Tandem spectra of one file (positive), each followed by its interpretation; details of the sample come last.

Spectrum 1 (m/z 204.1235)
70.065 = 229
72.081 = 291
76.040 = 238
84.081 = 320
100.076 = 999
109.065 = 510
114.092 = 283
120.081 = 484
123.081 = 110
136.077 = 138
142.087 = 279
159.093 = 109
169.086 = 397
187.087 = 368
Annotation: Neutral losses: H2O + NH3 to 169.086, C5H8O4 to 72.081. Candidate ion formulas, none certain: C9H18NO4+ 0.75. Assuming C9H18NO4+: main product ions: 169.086 C9H13O3+, 142.087 C7H12NO2+, 136.077 C8H10NO+, 123.081 C8H11O+, 120.081 C8H10N+, 114.092 C6H12NO+, 109.065 C7H9O+, 100.076 C5H10NO+, 84.081 C5H10N+, 76.040 C2H6NO2+, 72.081 C4H10N+, 70.065 C4H8N+. Elutes at 34 s.

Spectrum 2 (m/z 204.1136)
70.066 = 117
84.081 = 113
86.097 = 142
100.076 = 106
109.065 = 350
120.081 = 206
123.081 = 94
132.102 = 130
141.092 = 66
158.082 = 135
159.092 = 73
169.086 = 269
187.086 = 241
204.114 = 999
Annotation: Best ion formula, uncertain: C11H14N3O+. Elutes at 38 s.
Peak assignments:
  m/z 70.066 C4H8N+
  m/z 84.081 C5H10N+
  m/z 100.076 C5H10NO+
  m/z 109.065 C7H9O+ loss of C4H5N3
  m/z 120.081 C8H10N+ loss of C3H4N2O
  m/z 123.081 C8H11O+ loss of C3H3N3
  m/z 159.092 C10H11N2+ loss of CH3NO
  m/z 187.086 C11H11N2O+ loss of NH3
  m/z 204.114 C11H14N3O+ (precursor)

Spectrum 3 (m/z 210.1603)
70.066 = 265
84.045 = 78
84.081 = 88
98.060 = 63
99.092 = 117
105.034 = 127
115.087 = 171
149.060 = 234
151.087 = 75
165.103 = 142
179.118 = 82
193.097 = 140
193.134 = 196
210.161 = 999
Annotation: Best ion formula, uncertain: C11H20N3O+. A better scan would help confirm this. Elutes at 42 s.
Peak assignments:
  m/z 70.066 C4H8N+
  m/z 84.045 C4H6NO+
  m/z 84.081 C5H10N+
  m/z 98.060 C5H8NO+
  m/z 99.092 C5H11N2+
  m/z 105.034 C7H5O+
  m/z 115.087 C5H11N2O+ loss of C6H9N
  m/z 151.087 C8H11N2O+ loss of C3H9N
  m/z 165.103 C9H13N2O+ loss of C2H7N
  m/z 179.118 C10H15N2O+ loss of CH5N
  m/z 193.134 C11H17N2O+ loss of NH3
  m/z 210.161 C11H20N3O+ (precursor)

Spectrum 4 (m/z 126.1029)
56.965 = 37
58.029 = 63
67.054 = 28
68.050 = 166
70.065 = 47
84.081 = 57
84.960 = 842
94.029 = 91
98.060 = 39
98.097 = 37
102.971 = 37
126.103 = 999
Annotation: Best ion formula, uncertain: C6H12N3+. Elutes at 47 s.

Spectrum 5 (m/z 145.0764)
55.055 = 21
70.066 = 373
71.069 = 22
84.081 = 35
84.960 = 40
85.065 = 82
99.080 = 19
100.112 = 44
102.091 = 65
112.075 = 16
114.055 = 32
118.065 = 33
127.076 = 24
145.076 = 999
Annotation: The ion is C9H9N2+. Elutes at 73 s.

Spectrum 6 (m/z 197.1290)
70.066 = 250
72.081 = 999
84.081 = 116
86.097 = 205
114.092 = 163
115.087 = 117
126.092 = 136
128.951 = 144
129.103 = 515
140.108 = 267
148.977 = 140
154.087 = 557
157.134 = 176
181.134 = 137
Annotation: Best ion formula, uncertain: C10H17N2O2+. May be an in-source fragment. Elutes at 81 s.
Peak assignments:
  m/z 70.066 C4H8N+
  m/z 72.081 C4H10N+
  m/z 84.081 C5H10N+
  m/z 86.097 C5H12N+
  m/z 114.092 C6H12NO+ loss of C4H5NO
  m/z 115.087 C5H11N2O+ loss of C5H6O
  m/z 126.092 C7H12NO+ loss of C3H5NO
  m/z 129.103 C6H13N2O+ loss of C4H4O
  m/z 140.108 C8H14NO+ loss of C2H3NO
  m/z 154.087 C8H12NO2+ loss of C2H5N

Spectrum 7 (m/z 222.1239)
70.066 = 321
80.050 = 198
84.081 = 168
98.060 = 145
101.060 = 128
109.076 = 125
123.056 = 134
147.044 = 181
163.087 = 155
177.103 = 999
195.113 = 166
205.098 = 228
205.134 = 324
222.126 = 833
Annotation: Neutral losses: NH3 to 205.098, HCN to 195.113, CH3NO to 177.103. Low-mass fragments fit 123.056 C6H7N2O+, 109.076 C6H9N2+, 101.060 C5H9O2+, 98.060 C5H8NO+, 84.081 C5H10N+, 80.050 C5H6N+, 70.066 C4H8N+. Possible markers: 84.081 (lysine or pipecolate immonium), 70.066 (proline immonium). Elutes at 81 s.

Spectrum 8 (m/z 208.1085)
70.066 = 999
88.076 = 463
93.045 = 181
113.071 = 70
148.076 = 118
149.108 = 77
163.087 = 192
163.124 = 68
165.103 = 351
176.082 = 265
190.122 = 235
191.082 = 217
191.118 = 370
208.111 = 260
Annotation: Best ion formula, uncertain: C10H14N3O2+. Elutes at 89 s.
Peak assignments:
  m/z 70.066 C4H8N+
  m/z 88.076 C4H10NO+
  m/z 93.045 C5H5N2+
  m/z 113.071 C5H9N2O+ loss of C5H5NO
  m/z 148.076 C9H10NO+ loss of CH4N2O
  m/z 149.108 C9H13N2+ loss of CHNO2
  m/z 163.087 C9H11N2O+ loss of CH3NO
  m/z 165.103 C9H13N2O+ loss of HNCO
  m/z 176.082 C9H10N3O+ loss of CH4O
  m/z 191.082 C10H11N2O2+ loss of NH3
  m/z 208.111 C10H14N3O2+ (precursor)

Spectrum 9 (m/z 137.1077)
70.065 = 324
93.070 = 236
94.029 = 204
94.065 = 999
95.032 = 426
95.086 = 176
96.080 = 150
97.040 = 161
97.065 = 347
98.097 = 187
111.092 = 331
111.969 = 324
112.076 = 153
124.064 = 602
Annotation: Best ion formula, uncertain: C8H13N2+. A better scan would help confirm this. Elutes at 90 s.
Peak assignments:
  m/z 70.065 C4H8N+ loss of C4H5N
  m/z 93.070 C7H9+ loss of CH4N2
  m/z 94.065 C6H8N+ loss of C2H5N
  m/z 95.086 C7H11+ loss of CH2N2
  m/z 96.080 C6H10N+ loss of C2H3N
  m/z 98.097 C6H12N+ loss of C2HN
  m/z 111.092 C6H11N2+ loss of C2H2
Candidates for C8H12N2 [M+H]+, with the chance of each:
  2,3,5,6-Tetramethylpyrazine, Cc1nc(C)c(C)nc1C: 22%
  other: 78%

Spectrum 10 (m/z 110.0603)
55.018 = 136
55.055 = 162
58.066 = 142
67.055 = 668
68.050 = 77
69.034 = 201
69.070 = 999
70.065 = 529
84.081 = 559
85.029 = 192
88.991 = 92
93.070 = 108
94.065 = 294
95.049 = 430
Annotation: The ion is C6H8NO+. Elutes at 91 s.

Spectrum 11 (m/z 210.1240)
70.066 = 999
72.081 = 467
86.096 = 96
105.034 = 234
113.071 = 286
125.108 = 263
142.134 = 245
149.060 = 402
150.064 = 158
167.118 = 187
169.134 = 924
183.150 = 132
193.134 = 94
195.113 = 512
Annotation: C10H16N3O2+; most likely C10H15N3O2 as [M+H]+. No structure assigned. Elutes at 100 s.
Peak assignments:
  m/z 70.066 C4H8N+
  m/z 72.081 C4H10N+
  m/z 86.096 C5H12N+
  m/z 105.034 C7H5O+
  m/z 113.071 C5H9N2O+ loss of C5H7NO
  m/z 125.108 C7H13N2+ loss of C3H3NO2
  m/z 149.060 C9H9O2+ loss of CH7N3
  m/z 167.118 C9H15N2O+ loss of HNCO

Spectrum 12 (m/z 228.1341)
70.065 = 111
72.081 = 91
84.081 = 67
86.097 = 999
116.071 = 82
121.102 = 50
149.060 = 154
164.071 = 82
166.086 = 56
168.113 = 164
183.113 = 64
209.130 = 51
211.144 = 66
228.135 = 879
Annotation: Best ion formula, uncertain: C10H18N3O3+. Another ion of the same compound would help confirm this. Elutes at 105 s.
Peak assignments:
  m/z 70.065 C4H8N+
  m/z 72.081 C4H10N+
  m/z 84.081 C5H10N+
  m/z 86.097 C5H12N+
  m/z 116.071 C5H10NO2+
  m/z 121.102 C9H13+
  m/z 149.060 C9H9O2+ loss of CH9N3O
  m/z 164.071 C9H10NO2+ loss of CH8N2O
  m/z 166.086 C9H12NO2+ loss of CH6N2O
  m/z 168.113 C8H14N3O+ loss of C2H4O2
  m/z 183.113 C9H15N2O2+ loss of CH3NO
  m/z 228.135 C10H18N3O3+ (precursor)

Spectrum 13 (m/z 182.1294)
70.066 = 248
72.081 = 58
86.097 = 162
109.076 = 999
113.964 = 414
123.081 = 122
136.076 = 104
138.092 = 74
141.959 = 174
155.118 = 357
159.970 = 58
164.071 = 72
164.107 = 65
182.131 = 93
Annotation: Best ion formula, uncertain: C9H16N3O+. Another ion of the same compound would help confirm this. Elutes at 112 s.
Peak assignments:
  m/z 70.066 C4H8N+
  m/z 72.081 C4H10N+
  m/z 86.097 C5H12N+ loss of C4H4N2O
  m/z 109.076 C6H9N2+ loss of C3H7NO
  m/z 123.081 C8H11O+ loss of CH5N3
  m/z 136.076 C8H10NO+ loss of CH6N2
  m/z 138.092 C8H12NO+ loss of CH4N2
  m/z 155.118 C8H15N2O+ loss of HCN
  m/z 182.131 C9H16N3O+ (precursor)

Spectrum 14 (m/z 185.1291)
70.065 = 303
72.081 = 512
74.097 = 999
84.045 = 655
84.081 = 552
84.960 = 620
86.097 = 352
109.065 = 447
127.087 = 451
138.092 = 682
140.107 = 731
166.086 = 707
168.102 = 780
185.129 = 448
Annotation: C9H17N2O2+; most likely C9H16N2O2 as [M+H]+. No structure assigned. Elutes at 112 s.
Peak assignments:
  m/z 70.065 C4H8N+
  m/z 72.081 C4H10N+
  m/z 74.097 C4H12N+
  m/z 84.045 C4H6NO+
  m/z 84.081 C5H10N+
  m/z 86.097 C5H12N+ loss of C4H5NO2
  m/z 109.065 C7H9O+ loss of C2H8N2O
  m/z 127.087 C6H11N2O+ loss of C3H6O
  m/z 138.092 C8H12NO+ loss of CH5NO
  m/z 140.107 C8H14NO+ loss of CH3NO
  m/z 168.102 C9H14NO2+ loss of NH3
  m/z 185.129 C9H17N2O2+ (precursor)

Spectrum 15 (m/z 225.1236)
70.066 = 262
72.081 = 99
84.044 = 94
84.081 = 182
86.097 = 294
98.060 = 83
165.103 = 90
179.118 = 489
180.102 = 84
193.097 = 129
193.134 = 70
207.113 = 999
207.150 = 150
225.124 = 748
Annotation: The ion is C11H17N2O3+. A better scan would help confirm this. Elutes at 114 s.
Peak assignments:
  m/z 70.066 C4H8N+
  m/z 72.081 C4H10N+
  m/z 84.044 C4H6NO+
  m/z 84.081 C5H10N+
  m/z 86.097 C5H12N+
  m/z 98.060 C5H8NO+
  m/z 165.103 C9H13N2O+ loss of C2H4O2
  m/z 179.118 C10H15N2O+ loss of CH2O2
  m/z 180.102 C10H14NO2+ loss of CH3NO
  m/z 193.097 C10H13N2O2+ loss of CH4O
  m/z 207.113 C11H15N2O2+ loss of H2O
  m/z 225.124 C11H17N2O3+ (precursor)

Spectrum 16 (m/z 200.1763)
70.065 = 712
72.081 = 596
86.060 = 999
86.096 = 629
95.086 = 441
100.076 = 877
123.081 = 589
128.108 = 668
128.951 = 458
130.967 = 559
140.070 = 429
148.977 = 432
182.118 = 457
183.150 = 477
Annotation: Best ion formula, uncertain: C10H22N3O+. Elutes at 116 s.
Peak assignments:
  m/z 70.065 C4H8N+
  m/z 72.081 C4H10N+
  m/z 86.060 C4H8NO+
  m/z 86.096 C5H12N+
  m/z 95.086 C7H11+
  m/z 100.076 C5H10NO+
  m/z 128.108 C7H14NO+ loss of C3H8N2
  m/z 183.150 C10H19N2O+ loss of NH3

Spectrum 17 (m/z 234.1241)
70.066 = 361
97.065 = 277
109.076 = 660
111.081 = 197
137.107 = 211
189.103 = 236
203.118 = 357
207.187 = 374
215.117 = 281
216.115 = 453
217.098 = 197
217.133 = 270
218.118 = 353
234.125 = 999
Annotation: Best ion formula, uncertain: C12H16N3O2+. Elutes at 120 s.
Peak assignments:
  m/z 70.066 C4H8N+
  m/z 97.065 C6H9O+
  m/z 109.076 C6H9N2+
  m/z 137.107 C8H13N2+ loss of C4H3NO2
  m/z 189.103 C11H13N2O+ loss of CH3NO
  m/z 216.115 C12H14N3O+ loss of H2O
  m/z 217.098 C12H13N2O2+ loss of NH3
  m/z 234.125 C12H16N3O2+ (precursor)

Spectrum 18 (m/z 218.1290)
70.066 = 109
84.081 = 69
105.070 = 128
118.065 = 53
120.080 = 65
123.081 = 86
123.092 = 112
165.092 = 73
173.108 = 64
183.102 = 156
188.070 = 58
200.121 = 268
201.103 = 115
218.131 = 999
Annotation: Best ion formula, uncertain: C12H16N3O+. Elutes at 128 s.
Peak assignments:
  m/z 70.066 C4H8N+
  m/z 84.081 C5H10N+
  m/z 105.070 C8H9+
  m/z 118.065 C8H8N+
  m/z 120.080 C8H10N+ loss of C4H6N2O
  m/z 123.081 C8H11O+ loss of C4H5N3
  m/z 123.092 C7H11N2+ loss of C5H5NO
  m/z 173.108 C11H13N2+ loss of CH3NO
  m/z 201.103 C12H13N2O+ loss of NH3
  m/z 218.131 C12H16N3O+ (precursor)

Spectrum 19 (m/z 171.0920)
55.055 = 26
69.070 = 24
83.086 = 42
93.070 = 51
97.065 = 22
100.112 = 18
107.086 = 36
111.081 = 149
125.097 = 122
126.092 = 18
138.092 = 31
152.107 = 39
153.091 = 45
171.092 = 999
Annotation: Low-mass fragments fit 107.086 C8H11+, 93.070 C7H9+, 83.086 C6H11+, 69.070 C5H9+, 55.055 C4H7+. Elutes at 135 s.

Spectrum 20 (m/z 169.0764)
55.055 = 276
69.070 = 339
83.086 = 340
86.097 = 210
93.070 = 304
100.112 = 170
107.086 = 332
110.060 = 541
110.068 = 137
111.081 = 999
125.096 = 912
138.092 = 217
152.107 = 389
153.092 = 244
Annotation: Low-mass fragments fit 107.086 C8H11+, 93.070 C7H9+, 83.086 C6H11+, 69.070 C5H9+. Elutes at 137 s.

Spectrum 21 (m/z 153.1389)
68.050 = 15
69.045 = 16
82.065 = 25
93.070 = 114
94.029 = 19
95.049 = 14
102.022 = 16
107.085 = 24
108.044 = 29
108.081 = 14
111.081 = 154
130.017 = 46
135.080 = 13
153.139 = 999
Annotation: Best ion formula, uncertain: C9H17N2+. The call may need more than this one scan. Elutes at 154 s.

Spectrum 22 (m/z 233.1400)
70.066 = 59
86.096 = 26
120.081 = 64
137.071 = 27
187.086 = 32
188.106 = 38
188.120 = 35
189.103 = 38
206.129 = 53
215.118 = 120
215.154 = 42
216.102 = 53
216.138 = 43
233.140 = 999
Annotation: Neutral losses: HCN to 206.129. Low-mass fragments fit 137.071 C7H9N2O+, 120.081 C8H10N+, 86.096 C5H12N+, 70.066 C4H8N+. Possible markers: 120.081 (phenylalanine immonium), 86.096 (leucine or isoleucine immonium), 70.066 (proline immonium). Elutes at 155 s.

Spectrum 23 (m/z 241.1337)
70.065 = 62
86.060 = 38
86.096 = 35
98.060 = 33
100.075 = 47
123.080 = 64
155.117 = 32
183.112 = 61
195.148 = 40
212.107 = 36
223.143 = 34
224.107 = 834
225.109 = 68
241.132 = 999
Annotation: Neutral losses: NH3 to 224.107. Candidate ion formulas, none certain: C15H17N2O+ 0.94. If right, neutral C15H16N2O, [M+H]+. Assuming C15H17N2O+: peaks explained: 224.107 C15H14NO+, 212.107 C14H14NO+, 123.080 C8H11O+, 100.075 C5H10NO+, 86.096 C5H12N+, 86.060 C4H8NO+, 70.065 C4H8N+. Elutes at 159 s.

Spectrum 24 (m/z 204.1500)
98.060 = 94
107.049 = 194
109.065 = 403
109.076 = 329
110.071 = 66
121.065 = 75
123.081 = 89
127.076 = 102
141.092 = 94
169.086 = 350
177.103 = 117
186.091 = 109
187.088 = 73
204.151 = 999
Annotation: Low-mass fragments fit 110.071 C5H8N3+, 109.076 C6H9N2+. Possible markers: 110.071 (histidine immonium). Elutes at 163 s.

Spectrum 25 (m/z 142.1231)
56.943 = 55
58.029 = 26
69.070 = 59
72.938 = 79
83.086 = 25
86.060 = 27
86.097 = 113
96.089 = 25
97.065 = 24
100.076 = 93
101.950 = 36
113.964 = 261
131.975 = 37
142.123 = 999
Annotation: The ion is C8H16NO+. Elutes at 163 s.

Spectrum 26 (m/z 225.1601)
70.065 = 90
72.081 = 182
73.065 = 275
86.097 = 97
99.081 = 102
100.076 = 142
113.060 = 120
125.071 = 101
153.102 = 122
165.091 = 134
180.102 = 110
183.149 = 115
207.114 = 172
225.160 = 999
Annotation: C12H21N2O2+; most likely C12H20N2O2 as [M+H]+. No structure assigned. Elutes at 170 s.
Peak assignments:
  m/z 70.065 C4H8N+
  m/z 72.081 C4H10N+
  m/z 73.065 C4H9O+
  m/z 86.097 C5H12N+
  m/z 99.081 C6H11O+
  m/z 100.076 C5H10NO+
  m/z 113.060 C6H9O2+
  m/z 125.071 C6H9N2O+
  m/z 153.102 C8H13N2O+ loss of C4H8O
  m/z 165.091 C10H13O2+ loss of C2H8N2
  m/z 180.102 C10H14NO2+ loss of C2H7N
  m/z 183.149 C10H19N2O+ loss of C2H2O
  m/z 225.160 C12H21N2O2+ (precursor)

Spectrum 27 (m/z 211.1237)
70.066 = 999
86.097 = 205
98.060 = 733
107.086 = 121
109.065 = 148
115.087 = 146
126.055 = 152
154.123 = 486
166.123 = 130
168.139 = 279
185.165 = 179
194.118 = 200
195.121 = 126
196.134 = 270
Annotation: Low-mass fragments fit 107.086 C8H11+, 86.097 C5H12N+. Possible markers: 86.097 (leucine or isoleucine immonium). Elutes at 171 s.

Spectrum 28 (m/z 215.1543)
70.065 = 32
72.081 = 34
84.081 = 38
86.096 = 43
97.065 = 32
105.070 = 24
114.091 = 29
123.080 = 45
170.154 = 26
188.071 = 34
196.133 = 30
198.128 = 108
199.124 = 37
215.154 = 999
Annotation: Best ion formula, uncertain: C14H19N2+. Elutes at 171 s.
Peak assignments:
  m/z 70.065 C4H8N+
  m/z 72.081 C4H10N+
  m/z 84.081 C5H10N+
  m/z 86.096 C5H12N+
  m/z 105.070 C8H9+
  m/z 198.128 C14H16N+ loss of NH3
  m/z 199.124 C13H15N2+ loss of CH4
  m/z 215.154 C14H19N2+ (precursor)

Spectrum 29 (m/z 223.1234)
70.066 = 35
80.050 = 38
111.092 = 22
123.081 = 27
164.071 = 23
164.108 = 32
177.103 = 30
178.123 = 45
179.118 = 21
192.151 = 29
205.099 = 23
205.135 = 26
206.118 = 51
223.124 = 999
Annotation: Best ion formula, uncertain: C15H15N2+. Another ion of the same compound would help confirm this. Elutes at 173 s.

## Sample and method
Organism or sample type: Homo sapiens
MS platform: Q Exactive
Study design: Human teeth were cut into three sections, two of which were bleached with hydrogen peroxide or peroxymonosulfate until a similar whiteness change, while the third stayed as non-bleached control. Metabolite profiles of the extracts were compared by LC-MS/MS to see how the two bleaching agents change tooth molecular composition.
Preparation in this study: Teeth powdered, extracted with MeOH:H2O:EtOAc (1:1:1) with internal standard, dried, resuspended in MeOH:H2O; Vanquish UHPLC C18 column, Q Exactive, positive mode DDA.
Material: tooth crown (enamel and dentin)
Treatment: hydrogen peroxide bleaching
Method: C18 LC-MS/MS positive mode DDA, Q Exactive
Study: phase 3 300 human teeth samples
